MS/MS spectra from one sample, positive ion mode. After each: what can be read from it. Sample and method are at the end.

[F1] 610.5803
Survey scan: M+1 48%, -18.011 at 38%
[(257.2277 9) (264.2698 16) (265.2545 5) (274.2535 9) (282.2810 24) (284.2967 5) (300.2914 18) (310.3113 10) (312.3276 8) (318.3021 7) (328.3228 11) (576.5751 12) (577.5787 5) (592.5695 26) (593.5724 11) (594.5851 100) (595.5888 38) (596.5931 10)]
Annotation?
Composition C38H76NO4+; not identified further. Retention time: 730 s.

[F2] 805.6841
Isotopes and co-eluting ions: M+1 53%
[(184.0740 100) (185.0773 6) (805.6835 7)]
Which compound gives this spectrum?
Ion formula probably C45H94N2O7P+. Confidence 0.74. Retention time: 733 s.
Peak assignments: 184.0740 = C5H15NO4P+ | 805.6835 = C45H94N2O7P+ precursor

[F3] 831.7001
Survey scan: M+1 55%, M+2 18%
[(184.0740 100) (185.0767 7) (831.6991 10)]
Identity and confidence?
Ion C47H96N2O7P+, likely [M+H]+ of C47H95N2O7P; structure open. Confidence 0.85. Retention time: 733 s.
Peak assignments: 184.0740 = C5H15NO4P+ | 831.6991 = C47H96N2O7P+ precursor

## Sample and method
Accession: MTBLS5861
